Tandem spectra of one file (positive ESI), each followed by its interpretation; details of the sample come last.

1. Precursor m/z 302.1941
++++ (> 70 %): 202.107 [C9H16NO4+], 302.194 [C15H28NO5+ (precursor)]. ++ (10–30 %): 102.091 [C5H12NO+], 145.050 [C6H9O4+ (piece *CCOC(=O)CCC(=O)O)], 162.077 [C6H12NO4+]. + (≤ 10 %): 85.065 [C5H9O+], 116.070 [C5H10NO2+].
Result: Likely CC1(C)CC(O)CC(C)(C)N1CCOC(=O)CCC(=O)O (C15H27NO5, [M+H]+). Estimated probability 0.73. Elutes at 34 s.
Structure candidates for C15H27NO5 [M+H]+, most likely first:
- 0.73 CC1(C)CC(O)CC(C)(C)N1CCOC(=O)CCC(=O)O
- 0.27 something else

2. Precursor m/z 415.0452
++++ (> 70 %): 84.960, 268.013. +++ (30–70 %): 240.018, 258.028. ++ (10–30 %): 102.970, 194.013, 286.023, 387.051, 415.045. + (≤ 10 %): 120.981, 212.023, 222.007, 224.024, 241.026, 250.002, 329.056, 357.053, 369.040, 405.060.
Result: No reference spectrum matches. Tentative formulas, best first: C17H17Cl2N2O6+, score 0.18. Precursor loses CO to 387.051. Elutes at 129 s.

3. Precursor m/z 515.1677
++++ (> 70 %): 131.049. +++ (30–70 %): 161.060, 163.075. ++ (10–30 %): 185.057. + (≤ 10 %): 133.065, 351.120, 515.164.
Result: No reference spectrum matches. Tentative formulas, best first: C28H28NaO8+, score 0.53. If right, neutral C28H28O8, [M+Na]+. If C28H28NaO8+: fragment formulas: 351.120 C19H20NaO5+, 185.057 C10H10NaO2+, 163.075 C10H11O2+, 161.060 C10H9O2+, 133.065 C9H9O+, 131.049 C9H7O+. Elutes at 243 s.

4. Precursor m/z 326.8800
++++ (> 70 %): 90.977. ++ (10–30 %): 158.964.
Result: Reads as salt cluster ion (C2H6O6Cl2Na4K+). Estimated probability 0.97. Elutes at 457 s.

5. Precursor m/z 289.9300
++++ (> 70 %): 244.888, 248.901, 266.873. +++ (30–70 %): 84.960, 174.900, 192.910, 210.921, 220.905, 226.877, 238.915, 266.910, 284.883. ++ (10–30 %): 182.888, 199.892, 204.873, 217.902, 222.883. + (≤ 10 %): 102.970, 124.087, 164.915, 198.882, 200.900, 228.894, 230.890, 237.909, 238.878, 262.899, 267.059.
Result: Likely inorganic or metal-containing ion. Estimated probability 0.80. Elutes at 469 s.

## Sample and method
Source: Zea mays, Bacillus subtilis
Mass spectrometer: Q-Exactive
Preparation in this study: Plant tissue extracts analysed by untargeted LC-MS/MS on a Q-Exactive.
Sample metadata: time: time point T4; material: root
Dataset: Corn Time Laps II
Tags: plant microbe interaction, non-targted metabolomics
Accession: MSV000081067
